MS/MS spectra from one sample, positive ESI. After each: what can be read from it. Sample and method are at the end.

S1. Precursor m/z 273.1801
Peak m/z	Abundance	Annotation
86.096	0.667	C5H12N+
114.092	0.172	C6H12NO+
132.102	1.000	C6H14NO2+
190.986	0.095
227.171	0.199
245.178	0.162
255.048	0.128
255.160	0.064
255.172	0.147	C13H23N2O3+
273.184	0.246	C13H25N2O4+ (precursor)
Which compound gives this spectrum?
C13H25N2O4+; most likely C13H24N2O4 as [M+H]+. No structure assigned. (p = 0.76). Retention time: 811 s.

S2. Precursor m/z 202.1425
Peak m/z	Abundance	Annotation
71.050	0.080	C4H7O+
86.097	0.642	C5H12N+
90.055	0.038
132.102	0.999	C6H14NO2+
143.955	0.032
156.139	1.000	C9H18NO+
167.122	0.051
174.121	0.042
184.133	0.353	C10H18NO2+
202.145	0.994	C10H20NO3+ (precursor)
Identity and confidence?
C10H20NO3+; most likely C10H19NO3 as [M+H]+. No structure assigned. (p = 0.84). Retention time: 819 s.
Ranked candidates for C10H19NO3 [M+H]+: 3-methyl-2-(2-methylpropanoylamino)pentanoic acid, CCC(C)C(NC(=O)C(C)C)C(=O)O: 6%; C4:0 N-Acyl Leucine, CCCC(=O)NC(CC(C)C)C(=O)O: 4%; other: 90%

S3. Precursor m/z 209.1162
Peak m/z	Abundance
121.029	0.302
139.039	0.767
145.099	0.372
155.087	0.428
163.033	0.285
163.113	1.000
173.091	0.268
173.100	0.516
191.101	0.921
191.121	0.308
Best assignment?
Ion formula probably C12H17O3+. Retention time: 807 s.

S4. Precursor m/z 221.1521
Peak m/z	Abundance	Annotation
121.064	0.057
137.095	0.093
153.090	0.059	C7H14NaO2+
165.091	0.223	C8H14NaO2+
175.143	0.061
175.155	0.073
193.155	0.326	C11H22NaO+
203.137	0.163
206.159	0.044
221.152	1.000	C12H22NaO2+ (precursor)
Identity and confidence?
Ion formula probably C12H22NaO2+. This ion alone may not settle the call. (p = 0.89). Retention time: 811 s.

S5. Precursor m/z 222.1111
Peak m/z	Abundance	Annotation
120.081	0.443	C8H10N+ phenylalanine immonium
149.056	0.043
158.972	0.052
165.090	0.068	C10H13O2+
166.085	1.000	C9H12NO2+ from *NC(Cc1ccccc1)C(=O)O
176.107	0.421	C11H14NO+
176.155	0.031
194.157	0.146
204.103	0.038
222.115	0.399	C12H16NO3+ (precursor)
Identity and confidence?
[M+H]+ of C12H15NO3, probably 3-phenyl-2-(propanoylamino)propanoic acid, CCC(=O)NC(Cc1ccccc1)C(=O)O. Class: Carboxylic acids and derivatives. (p = 0.72). Retention time: 812 s.
Ranked candidates for C12H15NO3 [M+H]+: 3-phenyl-2-(propanoylamino)propanoic acid, CCC(=O)NC(Cc1ccccc1)C(=O)O: 72%; other: 28%

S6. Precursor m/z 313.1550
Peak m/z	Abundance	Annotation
120.080	1.000	C8H10N+
166.084	0.153
166.094	0.077
223.076	0.104	C15H11O2+
267.143	0.114
313.157	0.998	C18H21N2O3+ (precursor)
Identity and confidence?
[M+H]+ of C18H20N2O3; a weak lead is Phe-Phe, NC(Cc1ccccc1)C(=O)NC(Cc1ccccc1)C(=O)O or something close to it. A better scan would help confirm this. (p = 0.54). Retention time: 812 s.
Ranked candidates for C18H20N2O3 [M+H]+: Phe-Phe, NC(Cc1ccccc1)C(=O)NC(Cc1ccccc1)C(=O)O: 54%; Cc1ccc(NC(=O)NC(Cc2ccccc2)C(=O)O)cc1C: 7%; other: 39%

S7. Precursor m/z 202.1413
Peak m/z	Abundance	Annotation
86.098	0.399	C5H12N+
118.095	0.059
132.102	0.341	C6H14NO2+
139.120	0.043
156.102	0.597	C8H14NO2+
156.140	1.000	C9H18NO+
156.980	0.136
167.106	0.117	C10H15O2+
184.088	0.049
184.135	0.590	C10H18NO2+
What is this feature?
C10H20NO3+; most likely C10H19NO3 as [M+H]+. No structure assigned. (p = 0.79). Retention time: 812 s.
Ranked candidates for C10H19NO3 [M+H]+: 3-methyl-2-(2-methylpropanoylamino)pentanoic acid, CCC(C)C(NC(=O)C(C)C)C(=O)O: 6%; C4:0 N-Acyl Leucine, CCCC(=O)NC(CC(C)C)C(=O)O: 4%; other: 90%

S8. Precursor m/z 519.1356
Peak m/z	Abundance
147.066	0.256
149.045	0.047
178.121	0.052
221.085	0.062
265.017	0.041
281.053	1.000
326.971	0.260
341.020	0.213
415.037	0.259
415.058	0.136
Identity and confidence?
Reads as siloxane background ion. (p = 0.95). Retention time: 813 s.

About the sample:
Organism: Aspergillus sydowii
MS platform: TripleTOF 5600
Preparation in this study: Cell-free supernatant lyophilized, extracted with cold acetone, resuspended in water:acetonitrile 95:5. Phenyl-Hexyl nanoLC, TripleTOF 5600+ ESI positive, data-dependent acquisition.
Run details: time: 4 days; material: culture supernatant; method: TripleTOF 5600+ positive, Phenyl-Hexyl nanoLC; treatment: 5.13 M NaCl; strain: EXF-12860
Project: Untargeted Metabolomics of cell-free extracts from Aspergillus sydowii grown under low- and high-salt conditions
